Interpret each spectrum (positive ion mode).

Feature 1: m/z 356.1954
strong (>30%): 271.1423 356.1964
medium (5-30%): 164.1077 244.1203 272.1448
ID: Likely formula C18H27N3O3 ([M+Na]+, ion C18H27N3NaO3+). Another ion of the same compound would help confirm this. Eluted at 2.9 min.
Peak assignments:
  164.1077 C10H14NO+
  271.1423 C14H20N2NaO2+ (loss of C4H7NO)
  356.1964 C18H27N3NaO3+ precursor

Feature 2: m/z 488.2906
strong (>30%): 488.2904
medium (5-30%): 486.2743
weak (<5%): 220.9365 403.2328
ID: Best ion formula, uncertain: C28H39N3NaO3+. This scan alone may not settle the call. Eluted at 5.0 min.

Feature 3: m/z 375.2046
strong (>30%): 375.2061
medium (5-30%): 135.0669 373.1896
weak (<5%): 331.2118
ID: Best ion formula, uncertain: C22H28N2NaO2+. Eluted at 4.7 min.

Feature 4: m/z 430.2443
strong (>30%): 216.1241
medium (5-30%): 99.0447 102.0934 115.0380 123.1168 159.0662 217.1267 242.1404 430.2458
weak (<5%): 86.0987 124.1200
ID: Likely COC(=O)CCC(=O)OCCN1C(C)(C)CC(OC(=O)CCC(=O)OC)CC1(C)C (C21H35NO8, [M+H]+). Eluted at 3.4 min.
Possible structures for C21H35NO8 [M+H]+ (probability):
  COC(=O)CCC(=O)OCCN1C(C)(C)CC(OC(=O)CCC(=O)OC)CC1(C)C 78%
  other 22%
Peak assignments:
  99.0447 C5H7O2+
  123.1168 C9H15+
  159.0662 C7H11O4+
  216.1241 C10H18NO4+
  242.1404 C12H20NO4+
  430.2458 C21H36NO8+ precursor

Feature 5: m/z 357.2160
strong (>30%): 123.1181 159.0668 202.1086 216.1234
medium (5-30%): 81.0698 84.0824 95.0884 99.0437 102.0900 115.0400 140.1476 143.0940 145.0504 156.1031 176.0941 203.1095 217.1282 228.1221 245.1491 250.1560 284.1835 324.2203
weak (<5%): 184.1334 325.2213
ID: Probably not a sample metabolite as such: magnesium adduct ion, MgC17H34N2O2Cl+. Eluted at 3.4 min.

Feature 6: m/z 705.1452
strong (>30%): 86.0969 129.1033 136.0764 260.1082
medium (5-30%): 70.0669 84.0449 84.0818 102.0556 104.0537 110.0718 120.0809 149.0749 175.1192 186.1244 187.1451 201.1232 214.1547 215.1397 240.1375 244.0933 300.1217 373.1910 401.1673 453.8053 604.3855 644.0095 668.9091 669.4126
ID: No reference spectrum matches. No formula scored well. Fragments with one fitting formula: 129.1033 C6H13N2O+, 120.0809 C8H10N+, 102.0556 C4H8NO2+, 86.0969 C5H12N+, 84.0818 C5H10N+, 84.0449 C4H6NO+. Eluted at 3.9 min.

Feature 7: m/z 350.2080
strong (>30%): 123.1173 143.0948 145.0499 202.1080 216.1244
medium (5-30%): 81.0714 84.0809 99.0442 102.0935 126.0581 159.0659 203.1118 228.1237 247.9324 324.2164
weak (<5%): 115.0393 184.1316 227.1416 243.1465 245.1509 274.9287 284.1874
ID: Likely formula C18H27N3O4 ([M+H]+, ion C18H28N3O4+). This scan alone may not settle the call. Eluted at 3.2 min.
Possible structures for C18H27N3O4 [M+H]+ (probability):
  Leu-Ala-Phe, CC(C)CC(N)C(=O)NC(C)C(=O)NC(Cc1ccccc1)C(=O)O 6%
  Phe-Ala-Ile, CCC(C)C(NC(=O)C(C)NC(=O)C(N)Cc1ccccc1)C(=O)O 6%
  Phe-Ile-Ala, CCC(C)C(NC(=O)C(N)Cc1ccccc1)C(=O)NC(C)C(=O)O 4%
  Ala-Phe-Leu, CC(C)CC(NC(=O)C(Cc1ccccc1)NC(=O)C(C)N)C(=O)O 4%
  Phe-Leu-Ala, CC(C)CC(NC(=O)C(N)Cc1ccccc1)C(=O)NC(C)C(=O)O 4%
  other 76%
Peak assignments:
  84.0809 C5H10N+
  99.0442 C5H7O2+
  115.0393 C5H7O3+
  123.1173 C9H15+
  145.0499 C6H9O4+
  159.0659 C7H11O4+
  202.1080 C9H16NO4+
  216.1244 C10H18NO4+
  227.1416 C11H19N2O3+
  228.1237 C11H18NO4+
  245.1509 C11H21N2O4+

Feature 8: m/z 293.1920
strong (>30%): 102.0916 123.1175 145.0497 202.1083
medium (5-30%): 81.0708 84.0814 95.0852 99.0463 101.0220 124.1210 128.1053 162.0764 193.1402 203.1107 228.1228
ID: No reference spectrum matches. No formula scored well. Fragments with one fitting formula: 123.1175 C9H15+, 95.0852 C7H11+, 84.0814 C5H10N+, 81.0708 C6H9+. Eluted at 2.6 min.

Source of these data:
Organism: Mus musculus
Instrument: impact
Preparation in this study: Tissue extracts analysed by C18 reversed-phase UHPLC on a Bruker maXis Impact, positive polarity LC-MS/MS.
Sample: method: C18 RP-UHPLC positive maXis Impact; treatment: Trichomonas colonization; material: uterus
